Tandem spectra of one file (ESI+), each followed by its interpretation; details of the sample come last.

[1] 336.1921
72.0819 22
84.0444 6 C4H6NO+
84.0809 25 C5H10N+
86.0979 28
91.0529 6
102.0547 7 C4H8NO2+
104.0557 6
110.0703 29 C5H8N3+
120.0796 100
121.0833 19
129.0654 6 C5H9N2O2+
129.1019 18
130.0657 15
130.0861 23 C6H12NO2+
132.0808 14 C9H10N+
136.0734 17
143.1166 61 C7H15N2O+
144.0800 5 C10H10N+
144.1121 6 C6H14N3O+
147.1132 22
156.0735 10
158.0935 11
159.0910 38 C10H11N2+
166.0860 27 C9H12NO2+
167.0878 7
170.0585 16 C11H8NO+
171.1119 10 C8H15N2O2+
175.1177 15
186.0926 8
195.0903 5
197.1255 5
201.1244 6
203.1170 11 C12H15N2O+
239.1101 5
244.1656 7 C11H22N3O3+ (C6H4O lost)
249.1194 7
Interpretation: [M+H]+ of C17H25N3O4; a weak lead is Ala-Val-Phe, CC(N)C(=O)NC(C(=O)NC(Cc1ccccc1)C(=O)O)C(C)C or something close to it. (p = 0.52). Eluted at 2.9 min.
Candidates for C17H25N3O4 [M+H]+, with the chance of each: Gly-Leu-Phe, CC(C)CC(NC(=O)CN)C(=O)NC(Cc1ccccc1)C(=O)O 14% | Ala-Val-Phe, CC(N)C(=O)NC(C(=O)NC(Cc1ccccc1)C(=O)O)C(C)C 6% | Val-Ala-Phe, CC(NC(=O)C(N)C(C)C)C(=O)NC(Cc1ccccc1)C(=O)O 6% | Leu-Gly-Phe, CC(C)CC(N)C(=O)NCC(=O)NC(Cc1ccccc1)C(=O)O 3% | other 71%

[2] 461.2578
70.0662 15
86.0968 58 C5H12N+
102.0554 24 C4H8NO2+
104.0527 21
110.0708 40 C5H8N3+
116.0714 12
120.0806 64
126.0549 12 C6H8NO2+
129.1019 25
130.0824 14
136.0757 100 C8H10NO+
141.1024 18 C7H13N2O+
143.1165 20 C7H15N2O+
147.1108 20
155.0811 14 C7H11N2O2+
169.1334 16 C9H17N2O+
171.1134 21
173.0914 19 C7H13N2O3+
173.1288 54 C8H17N2O2+
175.1173 16
183.1120 30 C9H15N2O2+
185.1646 21 C10H21N2O+
187.1085 17
189.0878 14
200.1033 14
201.1233 61 C9H17N2O3+
215.1383 49 C10H19N2O3+
217.0828 14 C11H11N3O2+•
219.0808 17 C16H11O+
229.1172 17 C10H17N2O4+
229.1542 13 C11H21N2O3+
233.1461 16
247.1127 17
249.1218 19 C13H17N2O3+
263.1404 15
461.2562 17 C20H37N4O8+ (precursor)
Interpretation: Best ion formula, uncertain: C20H37N4O8+. This scan alone may not settle the call. (p = 0.53). Eluted at 2.9 min.

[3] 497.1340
76.0214 7 C2H6NS+
84.0452 6
86.0957 5 C5H12N+
110.0714 7 C5H8N3+
120.0449 3
120.0796 7
130.0493 100 C5H8NO3+
131.0533 7
136.0758 16 C8H10NO+
142.0323 8 C6H8NOS+
145.0610 4
148.0386 72 C8H6NO2+
149.0410 7
155.0800 4 C7H11N2O2+
162.0205 12
170.0269 8 C7H8NO2S+
172.0594 43 C7H10NO4+
173.0634 4
175.1163 3
179.0482 18
179.0747 3
187.0561 3
187.1082 6
189.0318 14 C6H9N2O3S+
229.0640 13
233.0576 5 C8H13N2O4S+
233.0903 3
243.1355 3
245.0580 7
247.0739 28
248.0776 4
257.0579 5
275.0690 35
276.0699 4
282.0901 6 C12H16N3O3S+
350.1016 5
Interpretation: Ion C20H25N4O9S+, likely [M+H]+ of C20H24N4O9S; structure open. Likely class: Carboxylic acids and derivatives. (p = 0.80). Eluted at 2.9 min.
Candidates for C20H24N4O9S [M+H]+, with the chance of each: CC(=O)NC(CCC(=O)NC(CSC(=O)c1ccccc1NC=O)C(=O)NCC(=O)O)C(=O)O (in silico) 10% | other 90%

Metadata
Organism: Mus musculus
MS platform: impact
This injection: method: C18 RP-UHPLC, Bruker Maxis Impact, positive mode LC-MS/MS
